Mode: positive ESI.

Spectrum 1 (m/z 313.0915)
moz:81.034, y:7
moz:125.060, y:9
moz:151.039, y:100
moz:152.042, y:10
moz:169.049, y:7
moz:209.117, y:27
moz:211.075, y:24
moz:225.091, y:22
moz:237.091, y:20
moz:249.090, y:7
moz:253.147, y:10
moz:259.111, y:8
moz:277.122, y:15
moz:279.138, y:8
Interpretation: Best ion formula, uncertain: C14H17O8+. RT = 2.4 min.
Annotated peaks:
  81.034 C5H5O+
  125.060 C7H9O2+ (loss of C7H8O6)
  151.039 C8H7O3+ (loss of C6H10O5)
  169.049 C8H9O4+ (loss of C6H8O4)

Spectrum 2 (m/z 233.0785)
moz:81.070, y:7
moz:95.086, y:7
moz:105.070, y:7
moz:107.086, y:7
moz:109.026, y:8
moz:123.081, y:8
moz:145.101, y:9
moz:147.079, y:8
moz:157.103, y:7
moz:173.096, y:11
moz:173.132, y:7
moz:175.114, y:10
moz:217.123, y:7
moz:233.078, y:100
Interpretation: Ion formula C11H14NaO4+; adduct and structure open. Another ion of the same compound would help confirm this. RT = 3.1 min

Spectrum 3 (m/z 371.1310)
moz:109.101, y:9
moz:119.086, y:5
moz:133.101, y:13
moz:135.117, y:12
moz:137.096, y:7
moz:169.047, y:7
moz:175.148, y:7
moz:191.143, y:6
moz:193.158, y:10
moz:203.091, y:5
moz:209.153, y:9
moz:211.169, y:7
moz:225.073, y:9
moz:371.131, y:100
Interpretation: Best ion formula, uncertain: C15H24NaO9+. RT = 2.6 min.
Annotated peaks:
  109.101 C8H13+
  119.086 C9H11+
  135.117 C10H15+
  137.096 C9H13O+
  169.047 C6H10NaO4+
  175.148 C13H19+ (loss of C2H5NaO9)
  191.143 C13H19O+ (loss of C2H5NaO8)
  203.091 C9H15O5+ (loss of C6H9NaO4)
  209.153 C13H21O2+ (loss of C2H3NaO7)
  225.073 C9H14NaO5+ (loss of C6H10O4)
  371.131 C15H24NaO9+ (precursor)

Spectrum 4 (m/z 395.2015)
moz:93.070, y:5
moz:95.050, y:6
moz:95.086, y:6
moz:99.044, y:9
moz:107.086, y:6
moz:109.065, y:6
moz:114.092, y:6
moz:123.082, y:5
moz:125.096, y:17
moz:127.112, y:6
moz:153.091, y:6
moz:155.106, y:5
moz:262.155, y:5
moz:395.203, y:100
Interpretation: C19H32NaO7+; most likely C19H32O7 as [M+Na]+. No structure assigned. RT = 2.8 min.
Annotated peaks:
  93.070 C7H9+
  95.050 C6H7O+
  95.086 C7H11+
  99.044 C5H7O2+
  107.086 C8H11+
  109.065 C7H9O+
  127.112 C8H15O+
  153.091 C9H13O2+
  155.106 C9H15O2+
  395.203 C19H32NaO7+ (precursor)

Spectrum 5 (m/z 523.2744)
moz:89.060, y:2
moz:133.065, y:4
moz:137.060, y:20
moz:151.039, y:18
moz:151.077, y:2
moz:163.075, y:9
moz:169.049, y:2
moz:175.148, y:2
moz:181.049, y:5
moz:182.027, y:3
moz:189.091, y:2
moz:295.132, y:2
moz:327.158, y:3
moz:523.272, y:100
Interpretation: C22H44NaO12+; most likely C22H44O12 as [M+Na]+. No structure assigned. Another ion of the same compound would help confirm this. RT = 2.7 min.
Annotated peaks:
  89.060 C4H9O2+
  133.065 C9H9O+
  137.060 C8H9O2+
  151.039 C8H7O3+
  163.075 C10H11O2+
  169.049 C8H9O4+
  175.148 C13H19+
  181.049 C9H9O4+
  189.091 C12H13O2+
  523.272 C22H44NaO12+ (precursor)

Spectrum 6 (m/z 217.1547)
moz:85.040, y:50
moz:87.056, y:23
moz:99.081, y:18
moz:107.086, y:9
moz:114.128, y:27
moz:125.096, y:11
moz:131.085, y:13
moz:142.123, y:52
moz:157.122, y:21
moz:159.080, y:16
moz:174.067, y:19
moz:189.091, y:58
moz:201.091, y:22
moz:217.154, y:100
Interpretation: Best ion formula, uncertain: C10H21N2O3+. RT = 2.6 min.
Annotated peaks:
  85.040 C3H5N2O+ (loss of C7H16O2)
  87.056 C3H7N2O+ (loss of C7H14O2)
  99.081 C6H11O+ (loss of C4H10N2O2)
  107.086 C8H11+ (loss of C2H10N2O3)
  114.128 C7H16N+ (loss of C3H5NO3)
  142.123 C8H16NO+ (loss of C2H5NO2)
  157.122 C9H17O2+ (loss of CH4N2O)
  217.154 C10H21N2O3+ (precursor)

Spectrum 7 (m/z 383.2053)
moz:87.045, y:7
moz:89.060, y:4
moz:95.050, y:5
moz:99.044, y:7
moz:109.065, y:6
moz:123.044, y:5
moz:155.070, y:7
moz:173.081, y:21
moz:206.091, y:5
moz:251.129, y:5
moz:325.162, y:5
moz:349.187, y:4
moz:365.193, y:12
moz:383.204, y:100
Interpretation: Best ion formula, uncertain: C18H32NaO7+. A better scan would help confirm this. RT = 2.5 min.
Annotated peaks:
  89.060 C4H9O2+
  95.050 C6H7O+
  99.044 C5H7O2+
  109.065 C7H9O+
  123.044 C7H7O2+
  155.070 C8H11O3+
  173.081 C8H13O4+
  325.162 C15H26NaO6+ (loss of C3H6O)
  365.193 C18H30NaO6+ (loss of H2O)
  383.204 C18H32NaO7+ (precursor)

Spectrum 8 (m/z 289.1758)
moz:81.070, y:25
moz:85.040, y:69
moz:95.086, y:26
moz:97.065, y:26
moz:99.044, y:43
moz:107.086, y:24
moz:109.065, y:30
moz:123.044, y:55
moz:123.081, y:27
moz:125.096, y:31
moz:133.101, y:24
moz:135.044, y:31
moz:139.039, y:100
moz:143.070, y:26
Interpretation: Fragments with one fitting formula: 123.081 C8H11O+, 123.044 C7H7O2+, 109.065 C7H9O+, 107.086 C8H11+, 99.044 C5H7O2+, 97.065 C6H9O+, 95.086 C7H11+, 85.040 C3H5N2O+, 81.070 C6H9+. No confident formula. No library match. RT = 2.5 min

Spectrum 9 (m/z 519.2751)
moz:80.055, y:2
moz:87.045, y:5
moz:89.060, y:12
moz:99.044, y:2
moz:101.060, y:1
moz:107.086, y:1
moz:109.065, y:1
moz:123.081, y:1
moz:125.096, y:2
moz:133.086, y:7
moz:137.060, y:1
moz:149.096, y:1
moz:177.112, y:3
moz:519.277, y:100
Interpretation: Fragments with one fitting formula: 149.096 C10H13O+, 123.081 C8H11O+, 109.065 C7H9O+, 107.086 C8H11+, 101.060 C5H9O2+, 99.044 C5H7O2+, 89.060 C4H9O2+, 87.045 C4H7O2+. No confident formula. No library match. RT = 3.4 min

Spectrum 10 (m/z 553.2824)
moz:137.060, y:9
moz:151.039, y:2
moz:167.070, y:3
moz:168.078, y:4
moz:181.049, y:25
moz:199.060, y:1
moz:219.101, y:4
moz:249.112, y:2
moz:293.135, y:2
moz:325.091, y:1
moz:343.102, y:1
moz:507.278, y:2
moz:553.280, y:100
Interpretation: Candidate ion formulas, none certain: C29H45O8S+ (89% of fragment height). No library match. RT = 2.7 min

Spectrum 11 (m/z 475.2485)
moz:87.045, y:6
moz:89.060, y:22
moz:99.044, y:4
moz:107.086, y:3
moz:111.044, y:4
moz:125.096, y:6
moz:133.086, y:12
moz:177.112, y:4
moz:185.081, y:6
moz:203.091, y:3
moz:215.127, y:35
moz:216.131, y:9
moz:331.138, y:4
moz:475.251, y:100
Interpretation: Fragments with one fitting formula: 111.044 C6H7O2+, 107.086 C8H11+, 99.044 C5H7O2+, 89.060 C4H9O2+, 87.045 C4H7O2+. No confident formula. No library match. RT = 3.4 min

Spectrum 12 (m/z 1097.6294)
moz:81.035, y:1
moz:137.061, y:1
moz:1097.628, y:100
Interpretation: Best ion formula, uncertain: C48H98NaO25+. Another ion of the same compound would help confirm this. RT = 3.0 min

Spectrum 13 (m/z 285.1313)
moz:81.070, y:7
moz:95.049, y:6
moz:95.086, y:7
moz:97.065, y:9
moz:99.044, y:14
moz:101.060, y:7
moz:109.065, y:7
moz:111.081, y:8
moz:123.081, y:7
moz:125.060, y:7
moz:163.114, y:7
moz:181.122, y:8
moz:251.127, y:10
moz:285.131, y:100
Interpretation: Fragments with one fitting formula: 123.081 C8H11O+, 111.081 C7H11O+, 109.065 C7H9O+, 101.060 C5H9O2+, 99.044 C5H7O2+, 97.065 C6H9O+, 95.086 C7H11+, 95.049 C6H7O+, 81.070 C6H9+. No confident formula. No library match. RT = 2.6 min

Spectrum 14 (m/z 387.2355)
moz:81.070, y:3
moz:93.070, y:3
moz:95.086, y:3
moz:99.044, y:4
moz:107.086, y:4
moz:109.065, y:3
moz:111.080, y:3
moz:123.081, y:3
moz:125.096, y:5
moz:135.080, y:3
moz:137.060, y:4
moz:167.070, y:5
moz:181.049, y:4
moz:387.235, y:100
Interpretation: Best ion formula, uncertain: C18H36NaO7+. Another ion of the same compound would help confirm this. RT = 3.4 min.
Annotated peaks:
  81.070 C6H9+
  93.070 C7H9+
  95.086 C7H11+
  99.044 C5H7O2+
  107.086 C8H11+
  109.065 C7H9O+
  111.080 C7H11O+
  123.081 C8H11O+
  135.080 C9H11O+
  137.060 C8H9O2+
  167.070 C9H11O3+
  387.235 C18H36NaO7+ (precursor)

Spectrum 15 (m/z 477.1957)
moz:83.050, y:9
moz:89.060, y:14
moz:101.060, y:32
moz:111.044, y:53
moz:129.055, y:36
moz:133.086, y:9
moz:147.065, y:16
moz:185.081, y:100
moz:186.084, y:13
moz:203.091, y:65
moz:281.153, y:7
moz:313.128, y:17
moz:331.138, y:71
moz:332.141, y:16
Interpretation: [M+H]+ of C21H32O12; best candidate, uncertain: O=C(O)CCCCC(=O)OCC(COC(=O)CCCCC(=O)O)OC(=O)CCCCC(=O)O. RT = 3.3 min.
Annotated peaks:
  83.050 C5H7O+
  89.060 C4H9O2+
  101.060 C5H9O2+
  111.044 C6H7O2+
  129.055 C6H9O3+
  147.065 C6H11O4+
  185.081 C9H13O4+
  203.091 C9H15O5+
  281.153 C19H21O2+ (loss of C2H12O10)
  313.128 C15H21O7+ (loss of C6H12O5)
  331.138 C15H23O8+ (loss of C6H10O4)
Candidates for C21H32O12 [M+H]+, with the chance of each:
  O=C(O)CCCCC(=O)OCC(COC(=O)CCCCC(=O)O)OC(=O)CCCCC(=O)O 69%
  not listed 31%

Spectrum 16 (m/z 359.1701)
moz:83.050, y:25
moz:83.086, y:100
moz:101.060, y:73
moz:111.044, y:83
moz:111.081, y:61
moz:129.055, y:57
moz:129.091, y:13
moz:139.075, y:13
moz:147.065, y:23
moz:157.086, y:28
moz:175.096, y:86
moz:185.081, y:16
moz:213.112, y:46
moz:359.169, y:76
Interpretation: Best ion formula, uncertain: C17H27O8+. RT = 3.1 min.
Annotated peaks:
  83.050 C5H7O+
  83.086 C6H11+
  101.060 C5H9O2+
  111.044 C6H7O2+
  111.081 C7H11O+
  129.055 C6H9O3+
  129.091 C7H13O2+
  139.075 C8H11O2+
  147.065 C6H11O4+
  157.086 C8H13O3+
  175.096 C8H15O4+ (loss of C9H12O4)
  185.081 C9H13O4+ (loss of C8H14O4)
  213.112 C11H17O4+ (loss of C6H10O4)
  359.169 C17H27O8+ (precursor)

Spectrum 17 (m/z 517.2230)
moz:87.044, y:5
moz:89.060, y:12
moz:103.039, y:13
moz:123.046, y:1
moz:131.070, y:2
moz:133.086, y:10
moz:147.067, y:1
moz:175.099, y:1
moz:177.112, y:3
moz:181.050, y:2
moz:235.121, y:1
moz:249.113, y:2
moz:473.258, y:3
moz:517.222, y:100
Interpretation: Fragments with one fitting formula: 147.067 C7H7N4+, 131.070 C6H11O3+, 103.039 C4H7O3+, 89.060 C4H9O2+, 87.044 C4H7O2+. No confident formula. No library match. RT = 2.4 min

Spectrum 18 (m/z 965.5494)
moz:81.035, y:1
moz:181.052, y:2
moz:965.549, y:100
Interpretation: Ion formula C42H86NaO22+; adduct and structure open. Another ion of the same compound would help confirm this. RT = 2.9 min

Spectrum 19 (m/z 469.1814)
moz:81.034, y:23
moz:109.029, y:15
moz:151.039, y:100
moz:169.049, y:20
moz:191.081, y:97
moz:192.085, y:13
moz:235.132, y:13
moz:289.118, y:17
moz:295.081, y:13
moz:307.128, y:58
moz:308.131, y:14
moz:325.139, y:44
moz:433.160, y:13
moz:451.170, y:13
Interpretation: Mass differences fit 2 H2O to 433.160, C6H10O5 to 307.128, C6H12O6 to 289.118. Candidate ion formulas, none certain: C21H29N2O10+ (92% of fragment height). The first would be C21H28N2O10 as [M+H]+. Assuming C21H29N2O10+: fragments: 451.170 C21H27N2O9+, 433.160 C21H25N2O8+, 325.139 C15H21N2O6+, 307.128 C15H19N2O5+, 295.081 C14H15O7+, 289.118 C15H17N2O4+, 235.132 C14H19O3+, 191.081 C10H11N2O2+, 169.049 C8H9O4+, 151.039 C8H7O3+, 109.029 C6H5O2+, 81.034 C5H5O+. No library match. RT = 2.6 min

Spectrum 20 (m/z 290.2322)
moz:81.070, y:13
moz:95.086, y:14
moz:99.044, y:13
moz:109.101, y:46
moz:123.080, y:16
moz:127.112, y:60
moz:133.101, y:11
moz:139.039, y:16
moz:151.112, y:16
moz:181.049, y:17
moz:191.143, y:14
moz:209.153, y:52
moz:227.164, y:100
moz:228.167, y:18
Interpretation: C15H32NO4+; most likely C15H28O4 as [M+NH4]+. No structure assigned. RT = 2.6 min.
Annotated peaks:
  81.070 C6H9+
  95.086 C7H11+ (loss of C8H21NO4)
  99.044 C5H7O2+ (loss of C10H25NO2)
  109.101 C8H13+ (loss of C7H19NO4)
  123.080 C8H11O+ (loss of C7H21NO3)
  127.112 C8H15O+ (loss of C7H17NO3)
  151.112 C10H15O+ (loss of C5H17NO3)
  191.143 C13H19O+ (loss of C2H13NO3)
  209.153 C13H21O2+ (loss of C2H11NO2)
  227.164 C13H23O3+ (loss of C2H9NO)

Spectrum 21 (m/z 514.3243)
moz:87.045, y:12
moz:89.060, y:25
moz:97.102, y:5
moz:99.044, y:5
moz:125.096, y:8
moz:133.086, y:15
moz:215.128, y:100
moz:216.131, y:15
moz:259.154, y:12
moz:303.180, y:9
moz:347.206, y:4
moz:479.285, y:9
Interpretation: C23H48NO11+; most likely C23H44O11 as [M+NH4]+. No structure assigned. RT = 3.4 min.
Annotated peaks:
  87.045 C4H7O2+
  89.060 C4H9O2+
  97.102 C7H13+
  99.044 C5H7O2+
  215.128 C11H19O4+
  259.154 C13H23O5+
  479.285 C23H43O10+ (loss of H2O + NH3)

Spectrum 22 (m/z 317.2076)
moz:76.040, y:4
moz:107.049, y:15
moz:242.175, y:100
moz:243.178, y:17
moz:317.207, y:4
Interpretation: Best ion formula, uncertain: C15H29N2O5+. Another ion of the same compound would help confirm this. RT = 3.3 min.
Annotated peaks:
  76.040 C2H6NO2+
  107.049 C7H7O+
  242.175 C13H24NO3+ (loss of C2H5NO2)
  317.207 C15H29N2O5+ (precursor)

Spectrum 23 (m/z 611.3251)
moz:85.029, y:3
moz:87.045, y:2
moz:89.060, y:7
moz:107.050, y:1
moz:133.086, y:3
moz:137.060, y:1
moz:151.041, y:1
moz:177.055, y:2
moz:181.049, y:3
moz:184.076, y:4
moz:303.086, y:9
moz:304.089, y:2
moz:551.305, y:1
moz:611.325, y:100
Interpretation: Mass differences fit C2H4O2 to 551.305. Fragments with one fitting formula: 107.050 C7H7O+, 89.060 C4H9O2+, 87.045 C4H7O2+, 85.029 C4H5O2+. No confident formula. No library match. RT = 2.8 min

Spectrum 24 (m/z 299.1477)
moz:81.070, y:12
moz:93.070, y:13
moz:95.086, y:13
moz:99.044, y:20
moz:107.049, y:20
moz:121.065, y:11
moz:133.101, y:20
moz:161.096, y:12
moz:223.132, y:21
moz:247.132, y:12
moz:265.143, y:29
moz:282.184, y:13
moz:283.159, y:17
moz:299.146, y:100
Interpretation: Fragments with one fitting formula: 121.065 C8H9O+, 107.049 C7H7O+, 99.044 C5H7O2+, 95.086 C7H11+, 93.070 C7H9+, 81.070 C6H9+. No confident formula. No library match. RT = 3.1 min

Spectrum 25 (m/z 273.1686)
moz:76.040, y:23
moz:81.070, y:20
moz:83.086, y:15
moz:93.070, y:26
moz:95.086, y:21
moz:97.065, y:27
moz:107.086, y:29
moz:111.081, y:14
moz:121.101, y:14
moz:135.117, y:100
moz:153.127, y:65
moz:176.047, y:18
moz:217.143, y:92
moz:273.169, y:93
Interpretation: C14H25O5+; most likely C14H24O5 as [M+H]+. No structure assigned. A better scan would help confirm this. RT = 3.4 min.
Annotated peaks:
  81.070 C6H9+ (loss of C8H16O5)
  83.086 C6H11+ (loss of C8H14O5)
  93.070 C7H9+ (loss of C7H16O5)
  95.086 C7H11+ (loss of C7H14O5)
  97.065 C6H9O+ (loss of C8H16O4)
  107.086 C8H11+ (loss of C6H14O5)
  111.081 C7H11O+ (loss of C7H14O4)
  121.101 C9H13+ (loss of C5H12O5)
  135.117 C10H15+ (loss of C4H10O5)
  153.127 C10H17O+ (loss of C4H8O4)
  217.143 C11H21O4+ (loss of C3H4O)
  273.169 C14H25O5+ (precursor)

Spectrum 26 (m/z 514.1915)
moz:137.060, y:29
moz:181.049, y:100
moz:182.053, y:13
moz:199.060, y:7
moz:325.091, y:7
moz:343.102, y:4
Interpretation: [M+NH4]+ of C23H28O12; a weak lead is COc1cc(CO)ccc1OC1OC(COC(=O)c2cc(OC)c(O)c(OC)c2)C(O)C(O)C1O or something close to it. RT = 2.5 min.
Annotated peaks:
  137.060 C8H9O2+
  181.049 C9H9O4+
  199.060 C9H11O5+
  325.091 C15H17O8+ (loss of C8H15NO4)
  343.102 C15H19O9+ (loss of C8H13NO3)
Candidates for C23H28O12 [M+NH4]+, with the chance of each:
  COc1cc(CO)ccc1OC1OC(COC(=O)c2cc(OC)c(O)c(OC)c2)C(O)C(O)C1O 58%
  not listed 42%

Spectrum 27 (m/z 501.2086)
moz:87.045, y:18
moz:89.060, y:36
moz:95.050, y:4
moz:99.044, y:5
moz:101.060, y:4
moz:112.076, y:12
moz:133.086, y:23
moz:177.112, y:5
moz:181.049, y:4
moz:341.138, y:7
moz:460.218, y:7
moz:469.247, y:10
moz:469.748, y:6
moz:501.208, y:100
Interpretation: [M+Na]+ of C25H34O9; a weak lead is OCC1OC(OC(CCc2ccc(O)cc2)CC(O)CCc2ccc(O)cc2)C(O)C(O)C1O or something close to it. Another ion of the same compound would help confirm this. RT = 2.9 min.
Annotated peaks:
  87.045 C4H7O2+
  89.060 C4H9O2+
  99.044 C5H7O2+
  101.060 C5H9O2+
  177.112 C8H17O4+
  181.049 C9H9O4+
  501.208 C25H34NaO9+ (precursor)

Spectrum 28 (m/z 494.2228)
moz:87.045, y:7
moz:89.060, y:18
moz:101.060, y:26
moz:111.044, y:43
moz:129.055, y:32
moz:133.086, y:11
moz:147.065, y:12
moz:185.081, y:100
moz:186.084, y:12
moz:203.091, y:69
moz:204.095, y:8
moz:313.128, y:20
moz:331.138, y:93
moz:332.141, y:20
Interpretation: [M+NH4]+ of C21H32O12; best candidate, uncertain: O=C(O)CCCCC(=O)OCC(COC(=O)CCCCC(=O)O)OC(=O)CCCCC(=O)O. RT = 3.3 min.
Annotated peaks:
  87.045 C4H7O2+
  89.060 C4H9O2+
  101.060 C5H9O2+
  111.044 C6H7O2+
  129.055 C6H9O3+
  147.065 C6H11O4+
  185.081 C9H13O4+
  203.091 C9H15O5+
  313.128 C15H21O7+ (loss of C6H15NO5)
  331.138 C15H23O8+ (loss of C6H13NO4)
Candidates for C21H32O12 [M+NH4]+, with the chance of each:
  O=C(O)CCCCC(=O)OCC(COC(=O)CCCCC(=O)O)OC(=O)CCCCC(=O)O 69%
  not listed 31%

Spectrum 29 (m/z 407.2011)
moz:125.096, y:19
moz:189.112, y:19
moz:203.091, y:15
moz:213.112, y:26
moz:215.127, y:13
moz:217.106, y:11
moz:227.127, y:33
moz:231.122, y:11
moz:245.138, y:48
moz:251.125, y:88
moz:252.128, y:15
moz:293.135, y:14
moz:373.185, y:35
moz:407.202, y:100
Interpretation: No confident formula. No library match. RT = 3.3 min

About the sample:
Source given for the study: environmental samples
MS platform: Q Exactive
Setting: roommates apartment
Material: surface swab
Extract: 50% ethanol swab
Project: MS Human Habitat Group 4
Tags: Room, floor, furniture, environment
